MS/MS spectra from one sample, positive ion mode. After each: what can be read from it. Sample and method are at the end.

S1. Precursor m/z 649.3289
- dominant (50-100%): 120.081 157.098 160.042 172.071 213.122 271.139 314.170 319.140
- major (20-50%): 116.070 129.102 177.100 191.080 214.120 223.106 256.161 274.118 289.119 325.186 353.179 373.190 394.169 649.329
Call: Low-mass fragments fit 172.071 C6H10N3O3+, 120.081 C8H10N+, 116.070 C5H10NO2+. Often a marker: 120.081 (phenylalanine immonium); isomers are possible. No confident formula. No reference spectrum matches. It comes off at 1.9 min.

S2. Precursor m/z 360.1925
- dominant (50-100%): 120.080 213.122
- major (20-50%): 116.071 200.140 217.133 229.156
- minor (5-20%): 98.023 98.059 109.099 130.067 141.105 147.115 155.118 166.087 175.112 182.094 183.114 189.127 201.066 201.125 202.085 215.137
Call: Best ion formula, uncertain: C19H26N3O4+. A better scan would help confirm this. It comes off at 1.9 min.
Peak assignments: 98.023 C4H4NO2+; 98.059 C5H8NO+; 116.071 C5H10NO2+; 120.080 C8H10N+; 155.118 C8H15N2O+; 175.112 C12H15O+; 182.094 C10H14O3+•; 189.127 C13H17O+; 201.066 C11H9N2O2+; 201.125 C12H15N3+•; 213.122 C10H17N2O3+; 217.133 C13H17N2O+; 229.156 C14H19N3+•
Ranked candidates for C19H25N3O4 [M+H]+: Phe-Pro-Pro, NC(Cc1ccccc1)C(=O)N1CCCC1C(=O)N1CCCC1C(=O)O, p=0.12; other, p=0.88

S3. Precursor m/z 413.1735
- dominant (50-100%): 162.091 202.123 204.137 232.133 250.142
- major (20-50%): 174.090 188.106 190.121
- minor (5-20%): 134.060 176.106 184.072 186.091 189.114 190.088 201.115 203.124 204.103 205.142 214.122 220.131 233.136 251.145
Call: Best ion formula, uncertain: C19H29N2O6S+. A better scan would help confirm this. It comes off at 1.9 min.
Peak assignments: 134.060 C8H8NO+; 162.091 C10H12NO+; 176.106 C11H14NO+; 184.072 C9H12O4+•; 186.091 C12H12NO+; 188.106 C12H14NO+; 189.114 C12H15NO+•; 190.088 C8H16NO2S+; 201.115 C13H15NO+•; 202.123 C13H16NO+; 204.137 C13H18NO+; 214.122 C14H16NO+; 232.133 C14H18NO2+; 250.142 C14H20NO3+

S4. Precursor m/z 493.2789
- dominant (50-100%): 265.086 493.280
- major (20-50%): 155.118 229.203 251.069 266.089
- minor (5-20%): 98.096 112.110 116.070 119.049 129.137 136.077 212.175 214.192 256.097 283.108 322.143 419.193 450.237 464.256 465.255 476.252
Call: [M+H]+ of C28H36N4O4; a weak lead is O=C1CC2NCCCNCCCCN(CCCN1)C(=O)C1c3c(cccc32)OC1c1ccc(O)cc1 or something close to it. It comes off at 1.9 min.
Peak assignments: 98.096 C6H12N+; 116.070 C5H10NO2+; 119.049 C8H7O+; 155.118 C8H15N2O+; 212.175 C11H22N3O+; 229.203 C11H25N4O+; 251.069 C16H11O3+; 256.097 C15H14NO3+; 265.086 C17H13O3+; 283.108 C16H15N2O3+; 322.143 C20H20NO3+; 450.237 C26H32N3O4+ (loss of C2H5N); 476.252 C28H34N3O4+ (loss of NH3); 493.280 C28H37N4O4+ precursor
Ranked candidates for C28H36N4O4 [M+H]+: O=C1C2c3cc(ccc3OC2c2ccc(O)cc2)C2CC(O)=NCCCN1CCCCNCCCN2, p=0.27; O=C1CC2NCCCNCCCCN(CCCN1)C(=O)C=Cc1ccc(O)c(c1)Oc1ccc2cc1, p=0.15; O=C1CC2NCCCNCCCCN(CCCN1)C(=O)C1c3c(cccc32)OC1c1ccc(O)cc1, p=0.14; other, p=0.44

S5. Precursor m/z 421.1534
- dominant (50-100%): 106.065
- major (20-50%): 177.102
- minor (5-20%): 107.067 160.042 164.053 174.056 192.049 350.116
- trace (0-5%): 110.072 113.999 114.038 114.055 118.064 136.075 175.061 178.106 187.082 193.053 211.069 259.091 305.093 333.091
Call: [M+H]+ of C19H24N4O5S; a weak lead is CC(N)C(=O)NC(C(=O)NC1C(=O)N2C1SC(C)(C)C2C(=O)O)c1ccccc1 or something close to it. Likely class: Peptidomimetics. It comes off at 2.0 min.
Peak assignments: 106.065 C7H8N+; 160.042 C6H10NO2S+; 164.053 C9H10NS+; 174.056 C10H8NO2+; 177.102 C10H13N2O+; 259.091 C14H15N2OS+; 350.116 C16H20N3O4S+ (loss of C3H5NO)
Ranked candidates for C19H24N4O5S [M+H]+: CC(N)C(=O)NC(C(=O)NC1C(=O)N2C1SC(C)(C)C2C(=O)O)c1ccccc1, p=0.61; other, p=0.39

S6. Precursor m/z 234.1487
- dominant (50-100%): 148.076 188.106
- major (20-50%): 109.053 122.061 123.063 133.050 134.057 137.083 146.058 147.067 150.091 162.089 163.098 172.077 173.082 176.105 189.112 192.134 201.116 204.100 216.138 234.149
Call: Composition C14H20NO2+; not identified further. A better scan would help confirm this. It comes off at 2.0 min.

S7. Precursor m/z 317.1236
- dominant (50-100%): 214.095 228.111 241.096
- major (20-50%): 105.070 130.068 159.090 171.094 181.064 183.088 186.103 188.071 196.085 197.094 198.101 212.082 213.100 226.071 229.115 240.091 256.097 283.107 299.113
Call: Composition C15H17N4O4+; not identified further. A better scan would help confirm this. It comes off at 2.0 min.

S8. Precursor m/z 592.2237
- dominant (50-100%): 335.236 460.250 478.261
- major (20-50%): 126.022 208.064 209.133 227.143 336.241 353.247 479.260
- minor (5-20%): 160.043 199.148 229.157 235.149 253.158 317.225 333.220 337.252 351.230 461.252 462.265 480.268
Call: Best ion formula, uncertain: C26H42NO10S2+. Likely class: Steroids and steroid derivatives. A better scan would help confirm this. It comes off at 2.0 min.
Peak assignments: 126.022 C2H8NO3S+; 160.043 C6H10NO2S+; 199.148 C15H19+; 208.064 C7H14NO4S+; 209.133 C16H17+; 227.143 C16H19O+; 229.157 C16H21O+; 253.158 C18H21O+; 317.225 C24H29+; 333.220 C24H29O+; 335.236 C24H31O+; 337.252 C24H33O+; 351.230 C24H31O2+; 353.247 C24H33O2+; 460.250 C23H40O7S+•

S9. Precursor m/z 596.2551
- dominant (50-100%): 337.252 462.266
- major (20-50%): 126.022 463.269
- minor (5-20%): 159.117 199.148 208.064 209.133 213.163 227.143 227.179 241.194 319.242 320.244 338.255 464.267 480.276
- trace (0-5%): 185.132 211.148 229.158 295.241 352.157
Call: Composition C26H46NO10S2+; not identified further. It comes off at 2.1 min.

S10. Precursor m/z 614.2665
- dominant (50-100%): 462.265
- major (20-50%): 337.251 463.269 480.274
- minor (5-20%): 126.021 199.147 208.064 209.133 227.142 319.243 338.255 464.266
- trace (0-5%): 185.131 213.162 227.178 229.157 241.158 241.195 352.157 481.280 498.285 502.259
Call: Best ion formula, uncertain: C26H48NO11S2+. This ion alone may not settle the call. It comes off at 2.1 min.
Peak assignments: 126.021 C2H8NO3S+; 199.147 C15H19+; 208.064 C7H14NO4S+; 209.133 C16H17+; 227.142 C16H19O+; 319.243 C21H35S+; 337.251 C24H33O+

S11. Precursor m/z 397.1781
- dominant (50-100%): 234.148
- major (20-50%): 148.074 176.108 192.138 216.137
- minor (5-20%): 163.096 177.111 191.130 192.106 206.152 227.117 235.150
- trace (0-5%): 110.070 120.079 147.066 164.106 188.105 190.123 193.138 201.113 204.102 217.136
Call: Best ion formula, uncertain: C19H29N2O5S+. It comes off at 2.1 min.
Peak assignments: 148.074 C9H10NO+; 163.096 C7H15O4+; 176.108 C11H14NO+; 190.123 C12H16NO+; 192.106 C8H18NO2S+; 192.138 C12H18NO+; 216.137 C14H18NO+; 217.136 C10H21N2OS+; 227.117 C14H15N2O+; 234.148 C14H20NO2+

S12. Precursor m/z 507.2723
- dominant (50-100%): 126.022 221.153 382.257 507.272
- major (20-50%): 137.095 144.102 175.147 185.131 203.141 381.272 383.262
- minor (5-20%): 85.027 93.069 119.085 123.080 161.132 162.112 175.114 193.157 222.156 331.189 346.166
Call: Best ion formula, uncertain: C23H43N2O8S+. It comes off at 2.1 min.
Peak assignments: 85.027 C4H5O2+; 93.069 C7H9+; 119.085 C9H11+; 123.080 C8H11O+; 126.022 C2H8NO3S+; 137.095 C9H13O+; 144.102 C7H14NO2+; 161.132 C12H17+; 162.112 C7H16NO3+; 175.114 C9H19OS+; 175.147 C13H19+; 185.131 C14H17+; 221.153 C14H21O2+; 331.189 C20H27O4+; 346.166 C16H28NO5S+; 382.257 C21H36NO5+; 507.272 C23H43N2O8S+ precursor

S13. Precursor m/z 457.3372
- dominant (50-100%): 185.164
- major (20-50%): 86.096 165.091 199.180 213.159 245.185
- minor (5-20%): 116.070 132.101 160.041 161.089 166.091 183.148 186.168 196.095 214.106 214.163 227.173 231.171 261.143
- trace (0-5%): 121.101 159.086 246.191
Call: Likely formula C23H44N4O5 ([M+H]+, ion C23H45N4O5+). It comes off at 2.2 min.
Peak assignments: 86.096 C5H12N+; 116.070 C5H10NO2+; 121.101 C9H13+; 165.091 C10H13O2+; 183.148 C10H19N2O+; 185.164 C10H21N2O+; 199.180 C11H23N2O+; 213.159 C11H21N2O2+; 245.185 C12H25N2O3+; 261.143 C11H21N2O5+

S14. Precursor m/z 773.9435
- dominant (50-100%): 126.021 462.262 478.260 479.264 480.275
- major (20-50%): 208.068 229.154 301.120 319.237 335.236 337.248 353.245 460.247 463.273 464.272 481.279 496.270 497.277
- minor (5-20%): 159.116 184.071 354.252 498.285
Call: Low-mass fragments fit 159.116 C12H15+. No confident formula. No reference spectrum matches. It comes off at 2.2 min.

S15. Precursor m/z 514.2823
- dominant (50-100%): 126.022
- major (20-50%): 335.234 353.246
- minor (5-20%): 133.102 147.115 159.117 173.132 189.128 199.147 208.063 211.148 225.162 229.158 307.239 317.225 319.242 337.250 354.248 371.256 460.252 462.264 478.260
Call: Likely formula C26H43NO7S ([M+H]+, ion C26H44NO7S+). Likely class: Steroids and steroid derivatives. It comes off at 2.2 min.
Peak assignments: 126.022 C2H8NO3S+; 159.117 C12H15+; 173.132 C13H17+; 189.128 C13H17O+; 199.147 C15H19+; 208.063 C7H14NO4S+; 211.148 C16H19+; 229.158 C16H21O+; 317.225 C24H29+; 319.242 C24H31+; 353.246 C24H33O2+; 371.256 C24H35O3+; 460.252 C26H38NO4S+ (loss of 3 H2O); 478.260 C26H40NO5S+ (loss of 2 H2O)
Ranked candidates for C26H43NO7S [M+H]+: 7-oxo-taurodeoxycholate, CC(CCC(=O)NCCS(=O)(=O)O)C1CCC2C3C(=O)CC4CC(O)CCC4(C)C3CC(O)C12C, p=0.11; CC(CCC(=O)NCCS(=O)(=O)O)C1CCC2C3C(=O)C(O)C4CC(O)CCC4(C)C3CCC12C (in silico), p=0.06; other, p=0.83

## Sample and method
Source: Mus musculus
Instrument: impact
Study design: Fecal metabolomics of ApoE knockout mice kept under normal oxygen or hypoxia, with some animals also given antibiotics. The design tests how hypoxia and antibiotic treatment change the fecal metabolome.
Genotype: ApoE knockout
Material: feces
Title: ApoE-Knockout Mice Hypoxia Antibiotics
